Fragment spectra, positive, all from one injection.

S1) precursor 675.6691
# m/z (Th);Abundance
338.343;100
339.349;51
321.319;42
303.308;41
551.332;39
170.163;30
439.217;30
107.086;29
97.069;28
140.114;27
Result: Ion formula probably C44H87N2O2+. This ion alone may not settle the call. Some main peaks are unassigned, so the spectrum may be mixed. Retention 8.3 min.

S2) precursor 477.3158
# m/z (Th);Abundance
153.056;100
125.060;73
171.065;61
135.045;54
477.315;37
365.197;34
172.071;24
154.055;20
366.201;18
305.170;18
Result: Likely formula C26H46O6 ([M+Na]+, ion C26H46NaO6+). (p = 0.86). Retention 8.0 min.
Possible structures for C26H46O6 [M+Na]+ (probability): CCCCC(CC)COC(=O)C1CCC(OC(C)=O)CC1C(=O)OCC(CC)CCCC (in silico) 0.06; CCCCC(CC)COC(=O)C1CC(OC(C)=O)CC(C(=O)OCC(CC)CCCC)C1 (in silico) 0.04; other 0.90
Peak assignments: 477.315 = C26H46NaO6+ precursor; 365.197 = C18H30NaO6+; 305.170 = C16H26NaO4+; 153.056 = C8H9O3+; 135.045 = C8H7O2+; 125.060 = C7H9O2+

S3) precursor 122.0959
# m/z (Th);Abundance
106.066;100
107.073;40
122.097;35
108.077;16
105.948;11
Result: [M+H]+ of C8H11N; best candidate, uncertain: N,N-Dimethylaniline, CN(C)c1ccccc1. Likely class: Pyridines and derivatives. (p = 0.58). Retention 8.3 min.
Possible structures for C8H11N [M+H]+ (probability): N,N-Dimethylaniline, CN(C)c1ccccc1 0.58; 2,4,6-Trimethylpyridine, Cc1cc(C)nc(C)c1 0.05; other 0.37
Peak assignments: 122.097 = C8H12N+ precursor; 106.066 = C7H8N+ (CH4 lost)

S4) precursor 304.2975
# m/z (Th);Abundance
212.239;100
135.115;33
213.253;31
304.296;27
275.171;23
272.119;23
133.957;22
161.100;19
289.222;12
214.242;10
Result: [M]+ of C21H38N; a weak lead is Benzododecinium, CCCCCCCCCCCC[N+](C)(C)Cc1ccccc1 or something close to it. Some main peaks are unassigned, so the spectrum may be mixed. Retention 8.3 min.

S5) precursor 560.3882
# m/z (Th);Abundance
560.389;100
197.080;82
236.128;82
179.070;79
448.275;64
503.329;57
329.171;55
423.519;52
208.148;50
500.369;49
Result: Ion formula probably C31H55NNaO6+. A better scan would help confirm this. Retention 7.9 min.

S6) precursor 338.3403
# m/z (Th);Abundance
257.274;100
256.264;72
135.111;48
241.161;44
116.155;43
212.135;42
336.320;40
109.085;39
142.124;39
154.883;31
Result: Ion formula probably C22H44NO+. A better scan would help confirm this. Some main peaks are unassigned, so the spectrum may be mixed. Retention 8.0 min.

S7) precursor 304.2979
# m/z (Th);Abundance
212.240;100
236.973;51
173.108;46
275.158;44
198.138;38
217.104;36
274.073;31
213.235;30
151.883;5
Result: [M]+ of C21H38N; a weak lead is Benzododecinium, CCCCCCCCCCCC[N+](C)(C)Cc1ccccc1 or something close to it. Some main peaks are unassigned, so the spectrum may be mixed. Retention 8.3 min.

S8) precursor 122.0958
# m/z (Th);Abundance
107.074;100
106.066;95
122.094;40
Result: [M+H]+ of C8H11N; best candidate, uncertain: N,N-Dimethylaniline, CN(C)c1ccccc1. Likely class: Pyridines and derivatives. (p = 0.58). Retention 7.9 min.
Possible structures for C8H11N [M+H]+ (probability): N,N-Dimethylaniline, CN(C)c1ccccc1 0.58; 2,4,6-Trimethylpyridine, Cc1cc(C)nc(C)c1 0.05; other 0.37
Peak assignments: 106.066 = C7H8N+ (CH4 lost)

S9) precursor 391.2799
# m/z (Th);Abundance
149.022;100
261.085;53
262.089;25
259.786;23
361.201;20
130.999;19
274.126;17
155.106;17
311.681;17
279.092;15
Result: Ion formula C24H39O4+; adduct and structure open. A better scan would help confirm this. Some main peaks are unassigned, so the spectrum may be mixed. Retention 8.1 min.

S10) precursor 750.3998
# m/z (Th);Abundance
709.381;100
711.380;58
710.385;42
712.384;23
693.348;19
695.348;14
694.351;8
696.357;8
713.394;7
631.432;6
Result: Tentative formulas, best first: C37H61NNaO13+ (score 0.10, explains 97%). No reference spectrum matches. Retention 8.3 min.

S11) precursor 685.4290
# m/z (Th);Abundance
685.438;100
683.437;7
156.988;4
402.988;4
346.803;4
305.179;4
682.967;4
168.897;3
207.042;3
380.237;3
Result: Ion formula probably C42H63NaO4P+. This ion alone may not settle the call. Retention 8.2 min.

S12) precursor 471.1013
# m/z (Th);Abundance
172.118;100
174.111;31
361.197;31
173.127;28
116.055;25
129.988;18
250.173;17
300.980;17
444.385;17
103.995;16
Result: No formula scored well. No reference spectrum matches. Retention 8.1 min.

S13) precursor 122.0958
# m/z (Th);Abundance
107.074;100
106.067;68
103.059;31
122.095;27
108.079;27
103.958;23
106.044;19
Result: Likely formula C8H11N ([M+H]+, ion C8H12N+). A better scan would help confirm this. (p = 0.92). Retention 8.3 min.
Possible structures for C8H11N [M+H]+ (probability): N,N-Dimethylaniline, CN(C)c1ccccc1 0.32; 2,4,6-Trimethylpyridine, Cc1cc(C)nc(C)c1 0.10; other 0.58
Peak assignments: 122.095 = C8H12N+ precursor; 106.067 = C7H8N+ (CH4 lost)

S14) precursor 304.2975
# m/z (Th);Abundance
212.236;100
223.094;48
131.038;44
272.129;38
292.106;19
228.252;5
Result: [M]+ of C21H38N; a weak lead is Benzododecinium, CCCCCCCCCCCC[N+](C)(C)Cc1ccccc1 or something close to it. Retention 7.7 min.

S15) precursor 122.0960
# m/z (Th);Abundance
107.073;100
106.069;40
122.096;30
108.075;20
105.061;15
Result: [M+H]+ of C8H11N; best candidate, uncertain: N,N-Dimethylaniline, CN(C)c1ccccc1. A better scan would help confirm this. (p = 0.61). Retention 8.1 min.
Possible structures for C8H11N [M+H]+ (probability): N,N-Dimethylaniline, CN(C)c1ccccc1 0.61; other 0.39

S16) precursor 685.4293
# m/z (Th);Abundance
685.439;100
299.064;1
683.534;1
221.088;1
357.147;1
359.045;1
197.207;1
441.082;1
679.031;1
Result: Ion formula probably C42H63NaO4P+. This ion alone may not settle the call. Retention 8.3 min.

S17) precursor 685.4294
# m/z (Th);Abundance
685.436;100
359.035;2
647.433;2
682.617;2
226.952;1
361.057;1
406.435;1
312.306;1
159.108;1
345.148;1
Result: Ion formula probably C42H63NaO4P+. This ion alone may not settle the call. Retention 8.3 min.

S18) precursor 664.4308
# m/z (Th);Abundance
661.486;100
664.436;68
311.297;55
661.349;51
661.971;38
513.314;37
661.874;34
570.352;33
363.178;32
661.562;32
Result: No formula scored well. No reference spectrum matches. Retention 7.9 min.

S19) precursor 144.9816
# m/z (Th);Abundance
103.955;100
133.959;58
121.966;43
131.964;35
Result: Ion formula probably C5H2N2NaS+. A better scan would help confirm this. Some main peaks are unassigned, so the spectrum may be mixed. Retention 7.8 min.

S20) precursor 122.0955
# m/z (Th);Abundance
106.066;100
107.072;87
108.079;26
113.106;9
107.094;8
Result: [M+H]+ of C8H11N; best candidate, uncertain: N,N-Dimethylaniline, CN(C)c1ccccc1. Likely class: Pyridines and derivatives. (p = 0.58). Retention 8.1 min.
Possible structures for C8H11N [M+H]+ (probability): N,N-Dimethylaniline, CN(C)c1ccccc1 0.58; 2,4,6-Trimethylpyridine, Cc1cc(C)nc(C)c1 0.05; other 0.37
Peak assignments: 106.066 = C7H8N+ (CH4 lost)

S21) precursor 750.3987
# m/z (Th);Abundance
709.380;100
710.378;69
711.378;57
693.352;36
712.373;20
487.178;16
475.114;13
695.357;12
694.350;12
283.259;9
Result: Tentative formulas, best first: C32H65NO16P+ (score 0.09, explains 86%). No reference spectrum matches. Retention 8.2 min.

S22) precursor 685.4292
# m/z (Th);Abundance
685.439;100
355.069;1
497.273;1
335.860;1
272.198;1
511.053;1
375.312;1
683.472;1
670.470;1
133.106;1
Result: Ion formula probably C42H63NaO4P+. This ion alone may not settle the call. Retention 8.3 min.

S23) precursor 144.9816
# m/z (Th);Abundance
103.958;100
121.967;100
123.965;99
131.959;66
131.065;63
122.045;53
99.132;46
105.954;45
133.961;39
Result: Reads as inorganic or metal-containing ion. (p = 0.80). Retention 8.4 min.

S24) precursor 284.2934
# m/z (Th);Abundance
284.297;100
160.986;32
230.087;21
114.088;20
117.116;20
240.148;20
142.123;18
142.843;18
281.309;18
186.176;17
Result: Ion formula C18H38NO+; adduct and structure open. A better scan would help confirm this. Some main peaks are unassigned, so the spectrum may be mixed. Retention 7.7 min.

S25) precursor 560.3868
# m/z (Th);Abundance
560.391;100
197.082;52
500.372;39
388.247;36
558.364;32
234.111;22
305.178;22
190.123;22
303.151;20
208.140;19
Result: Likely formula C31H55NO6 ([M+Na]+, ion C31H55NNaO6+). A better scan would help confirm this. (p = 0.72). Retention 8.0 min.
Peak assignments: 560.391 = C31H55NNaO6+ precursor; 500.372 = C29H51NNaO4+ (C2H4O2 lost); 388.247 = C21H35NNaO4+; 305.178 = C18H25O4+; 197.082 = C10H13O4+

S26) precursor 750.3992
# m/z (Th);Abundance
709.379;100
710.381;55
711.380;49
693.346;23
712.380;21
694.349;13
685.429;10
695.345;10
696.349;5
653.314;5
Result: Tentative formulas, best first: C47H60NO3S2+ (score 0.35, explains 100%). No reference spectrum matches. Retention 8.4 min.

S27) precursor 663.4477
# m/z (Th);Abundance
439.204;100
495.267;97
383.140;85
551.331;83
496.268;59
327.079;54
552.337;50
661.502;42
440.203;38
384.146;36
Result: [M+H]+ of C42H63O4P; best candidate, uncertain: Tris(2,4-di-tert-butylphenyl)phosphate, CC(C)(C)c1ccc(OP(=O)(Oc2ccc(C(C)(C)C)cc2C(C)(C)C)Oc2ccc(C(C)(C)C)cc2C(C)(C)C)c(C(C)(C)C)c1. Likely class: Organic phosphoric acids and derivatives. (p = 0.52). Retention 8.3 min.
Possible structures for C42H63O4P [M+H]+ (probability): Tris(2,4-di-tert-butylphenyl)phosphate, CC(C)(C)c1ccc(OP(=O)(Oc2ccc(C(C)(C)C)cc2C(C)(C)C)Oc2ccc(C(C)(C)C)cc2C(C)(C)C)c(C(C)(C)C)c1 0.52; tris(2,6-ditert-butylphenyl) phosphate, CC(C)(C)c1cccc(C(C)(C)C)c1OP(=O)(Oc1c(C(C)(C)C)cccc1C(C)(C)C)Oc1c(C(C)(C)C)cccc1C(C)(C)C 0.04; other 0.44
Peak assignments: 551.331 = C34H48O4P+; 495.267 = C30H40O4P+; 439.204 = C26H32O4P+; 383.140 = C22H24O4P+

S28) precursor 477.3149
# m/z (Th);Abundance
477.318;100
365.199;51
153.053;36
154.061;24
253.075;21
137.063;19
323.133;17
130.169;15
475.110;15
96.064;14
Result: Ion formula probably C26H46NaO6+. A better scan would help confirm this. Some main peaks are unassigned, so the spectrum may be mixed. Retention 8.0 min.

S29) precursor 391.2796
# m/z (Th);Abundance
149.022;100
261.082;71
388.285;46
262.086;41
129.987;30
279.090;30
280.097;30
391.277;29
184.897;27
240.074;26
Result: Ion formula probably C24H39O4+. A better scan would help confirm this. Some main peaks are unassigned, so the spectrum may be mixed. Retention 8.2 min.

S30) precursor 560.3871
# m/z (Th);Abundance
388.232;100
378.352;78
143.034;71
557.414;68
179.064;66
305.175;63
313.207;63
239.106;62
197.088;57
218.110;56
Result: Ion formula probably C31H55NNaO6+. A better scan would help confirm this. Retention 8.1 min.

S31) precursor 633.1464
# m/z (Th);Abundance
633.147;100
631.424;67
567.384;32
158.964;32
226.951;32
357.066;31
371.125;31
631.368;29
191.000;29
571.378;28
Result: Ion formula probably C27H30NaO16+. A better scan would help confirm this. Some main peaks are unassigned, so the spectrum may be mixed. Retention 7.8 min.

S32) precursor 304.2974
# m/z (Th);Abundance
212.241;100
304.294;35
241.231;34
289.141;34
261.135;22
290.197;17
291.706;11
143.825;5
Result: Ion formula probably C21H38N+. A better scan would help confirm this. Some main peaks are unassigned, so the spectrum may be mixed. Retention 8.0 min.

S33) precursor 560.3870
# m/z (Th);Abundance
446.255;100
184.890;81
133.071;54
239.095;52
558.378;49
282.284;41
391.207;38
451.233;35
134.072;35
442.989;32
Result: Ion formula probably C31H55NNaO6+. A better scan would help confirm this. Retention 7.9 min.

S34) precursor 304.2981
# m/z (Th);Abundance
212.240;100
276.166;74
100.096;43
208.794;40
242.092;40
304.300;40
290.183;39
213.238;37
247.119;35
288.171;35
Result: Ion formula C21H38N+; adduct and structure open. A better scan would help confirm this. Some main peaks are unassigned, so the spectrum may be mixed. Retention 7.9 min.

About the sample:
MS platform: maXis
Material: natural product library compound MLS001160036
Method: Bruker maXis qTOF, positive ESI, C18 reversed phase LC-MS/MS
Run type: standard
Title: NIH Natural Products Library
